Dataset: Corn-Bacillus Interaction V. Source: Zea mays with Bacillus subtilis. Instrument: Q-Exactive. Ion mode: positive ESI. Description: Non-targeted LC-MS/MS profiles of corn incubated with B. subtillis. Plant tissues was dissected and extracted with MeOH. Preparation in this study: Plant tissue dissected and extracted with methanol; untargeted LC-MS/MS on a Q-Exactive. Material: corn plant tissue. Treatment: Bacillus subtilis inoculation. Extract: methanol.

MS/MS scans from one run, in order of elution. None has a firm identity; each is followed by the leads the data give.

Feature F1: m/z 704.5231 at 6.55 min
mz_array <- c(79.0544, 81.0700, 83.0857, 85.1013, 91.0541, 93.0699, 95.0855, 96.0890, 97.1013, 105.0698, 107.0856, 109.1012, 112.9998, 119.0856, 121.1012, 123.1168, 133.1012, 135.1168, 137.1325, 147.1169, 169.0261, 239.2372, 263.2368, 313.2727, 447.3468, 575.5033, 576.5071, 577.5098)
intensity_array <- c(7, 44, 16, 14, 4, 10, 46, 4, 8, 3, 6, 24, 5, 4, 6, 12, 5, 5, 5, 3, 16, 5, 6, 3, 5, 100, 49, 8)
ann <- c("C6H7+", "C6H9+", "C6H11+", "C6H13+", NA, "C7H9+", "C7H11+", NA, "C7H13+", NA, "C8H11+", "C8H13+", "CH6O4P+", NA, "C9H13+", "C9H15+", "C10H13+", "C10H15+", "C10H17+", NA, "C4H10O5P+", "C16H31O+", "C18H31O+", NA, NA, "C37H67O4+", NA, NA)
Call: [M+NH4]+ of C38H71O8P; a weak lead is CCCCCC=CCC=CCCCCCCCC(=O)OC(COC(=O)CCCCCCCCCCCCCCC)COP(=O)(O)OC or something close to it. Estimated probability 0.54.
Chance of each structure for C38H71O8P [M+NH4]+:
  0.54 CCCCCC=CCC=CCCCCCCCC(=O)OC(COC(=O)CCCCCCCCCCCCCCC)COP(=O)(O)OC
  0.04 CCCCCC=CCC=CCCCCCCCC(=O)OCC(COP(=O)(O)OC)OC(=O)CCCCCCCCCCCCCCC (in silico)
  0.03 CCCCCC=CCCCCCCCC(=O)OCC(COP(=O)(O)OC)OC(=O)CCCCCCCC=CCCCCCCCCC
  0.39 something else

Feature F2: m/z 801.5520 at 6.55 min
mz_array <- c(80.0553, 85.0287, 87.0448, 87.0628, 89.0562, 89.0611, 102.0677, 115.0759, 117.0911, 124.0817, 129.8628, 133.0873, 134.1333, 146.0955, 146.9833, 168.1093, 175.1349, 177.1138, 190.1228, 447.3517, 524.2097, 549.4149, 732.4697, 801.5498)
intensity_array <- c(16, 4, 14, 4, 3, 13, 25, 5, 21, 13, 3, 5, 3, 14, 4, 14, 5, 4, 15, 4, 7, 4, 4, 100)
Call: Small ions: 117.0911 C6H13O2+, 115.0759 C6H11O2+, 87.0448 C4H7O2+, 85.0287 C4H5O2+. Formula: undetermined. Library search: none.

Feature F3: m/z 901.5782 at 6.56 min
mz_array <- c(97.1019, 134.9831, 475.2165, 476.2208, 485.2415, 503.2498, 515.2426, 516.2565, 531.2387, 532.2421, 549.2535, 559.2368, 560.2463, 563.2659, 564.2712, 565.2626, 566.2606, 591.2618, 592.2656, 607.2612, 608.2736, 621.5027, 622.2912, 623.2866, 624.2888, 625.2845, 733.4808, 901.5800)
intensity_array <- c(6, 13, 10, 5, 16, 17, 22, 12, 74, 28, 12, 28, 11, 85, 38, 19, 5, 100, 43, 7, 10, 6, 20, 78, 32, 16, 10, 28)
ann <- c("C7H13+", NA, "C35H27N2+", NA, NA, NA, NA, "C35H34NO3+", "C33H31N4O3+", NA, "C35H35NO5+•", "C34H31N4O4+", "C36H34NO5+", "C34H35N4O4+", NA, NA, NA, "C35H35N4O5+", NA, NA, "C36H38N3O6+", NA, "C37H40N3O6+", "C36H39N4O6+", NA, NA, "C49H65O5+", "precursor")
Call: Ion C56H77N4O6+, likely [M+H]+ of C56H76N4O6; structure open. Estimated probability 0.72.
Chance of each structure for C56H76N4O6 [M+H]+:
  0.19 C=CC1=C(C)C2=NC1=CC1=NC(=CC3=C(C)C4=C(O)C(OC)(C(=O)OC)C(=C5NC(=C2)C(C)C5CCC(=O)OCC=C(C)CCCC(C)CCCC(C)CCCC(C)C)C4=N3)C(CC)=C1C
  0.81 something else
